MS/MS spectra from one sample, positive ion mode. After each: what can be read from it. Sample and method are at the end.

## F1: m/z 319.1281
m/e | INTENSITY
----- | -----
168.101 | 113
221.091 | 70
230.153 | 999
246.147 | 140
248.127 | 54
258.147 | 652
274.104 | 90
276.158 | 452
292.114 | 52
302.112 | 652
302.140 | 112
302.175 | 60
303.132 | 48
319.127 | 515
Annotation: Reads as metal adduct ion. (p = 0.56). Eluted at 2.5 min.

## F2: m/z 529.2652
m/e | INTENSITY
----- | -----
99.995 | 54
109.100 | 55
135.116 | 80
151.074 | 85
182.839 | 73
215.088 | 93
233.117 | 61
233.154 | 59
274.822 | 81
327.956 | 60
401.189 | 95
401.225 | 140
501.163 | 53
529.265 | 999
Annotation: Best ion formula, uncertain: C23H45O11S+. Another ion of the same compound would help confirm this. Eluted at 9.0 min.

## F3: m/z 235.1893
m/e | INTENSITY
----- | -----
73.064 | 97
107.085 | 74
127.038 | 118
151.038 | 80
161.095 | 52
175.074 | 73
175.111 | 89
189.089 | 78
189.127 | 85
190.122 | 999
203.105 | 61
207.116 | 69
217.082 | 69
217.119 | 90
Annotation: Small ions: 73.064 C4H9O+. Eluted at 4.3 min.

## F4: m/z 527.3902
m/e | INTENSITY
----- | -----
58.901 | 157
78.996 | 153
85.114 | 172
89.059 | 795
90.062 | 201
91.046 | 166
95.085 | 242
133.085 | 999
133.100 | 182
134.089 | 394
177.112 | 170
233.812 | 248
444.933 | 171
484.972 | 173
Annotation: Small ions: 133.085 C6H13O3+, 95.085 C7H11+, 89.059 C4H9O2+. Often a marker: 133.085 (polyethylene glycol unit), 89.059 (polyethylene glycol unit); isomers are possible. Eluted at 10.5 min.

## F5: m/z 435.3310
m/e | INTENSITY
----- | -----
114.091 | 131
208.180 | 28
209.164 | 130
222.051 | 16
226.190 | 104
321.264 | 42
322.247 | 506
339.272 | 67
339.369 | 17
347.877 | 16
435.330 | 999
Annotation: Best ion formula, uncertain: C24H43N4O3+. (p = 0.57). Eluted at 3.9 min.
Peaks: m/z 435.330 precursor; m/z 322.247 C18H32N3O2+; m/z 226.190 C12H24N3O+; m/z 209.164 C12H21N2O+; m/z 208.180 C12H22N3+; m/z 114.091 C6H12NO+

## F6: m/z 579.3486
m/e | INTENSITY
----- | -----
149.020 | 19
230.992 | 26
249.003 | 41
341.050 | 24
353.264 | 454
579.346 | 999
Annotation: Tentatively CCCCCCCCCc1ccc(OCCOCCOCCOCCOCCOCCOCC(=O)OC)cc1 or a related isomer (C30H52O9, [M+Na]+). Another ion of the same compound would help confirm this. (p = 0.52). Eluted at 10.3 min.
Peaks: m/z 579.346 precursor; m/z 353.264 C19H38NaO4+; m/z 149.020 C6H6NaO3+

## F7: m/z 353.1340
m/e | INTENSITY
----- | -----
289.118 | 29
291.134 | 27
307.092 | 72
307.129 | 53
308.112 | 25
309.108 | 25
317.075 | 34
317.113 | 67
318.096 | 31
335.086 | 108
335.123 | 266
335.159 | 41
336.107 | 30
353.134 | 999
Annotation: Mass differences fit H2O to 335.123, 2 H2O to 317.113, CH2O2 to 307.129, C2H6O to 307.092. Eluted at 1.2 min.

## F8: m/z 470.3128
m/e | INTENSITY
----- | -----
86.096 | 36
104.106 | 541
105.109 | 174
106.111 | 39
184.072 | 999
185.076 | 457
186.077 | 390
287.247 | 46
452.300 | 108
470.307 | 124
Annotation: Mass differences fit H2O to 452.300. Small ions: 104.106 C5H14NO+. Often a marker: 104.106 (choline); isomers are possible. Eluted at 8.6 min.

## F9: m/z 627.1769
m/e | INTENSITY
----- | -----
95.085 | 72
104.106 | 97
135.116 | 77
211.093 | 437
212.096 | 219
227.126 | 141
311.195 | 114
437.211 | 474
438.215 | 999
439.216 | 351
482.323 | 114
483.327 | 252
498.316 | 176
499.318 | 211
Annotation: Small ions: 135.116 C10H15+, 104.106 C5H14NO+, 95.085 C7H11+. Eluted at 8.4 min.

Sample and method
Source given for the study: environmental samples
Acquired on: LTQ Orbitrap Elite
Run details: material: seawater or river water, PPL solid-phase extract
Dataset: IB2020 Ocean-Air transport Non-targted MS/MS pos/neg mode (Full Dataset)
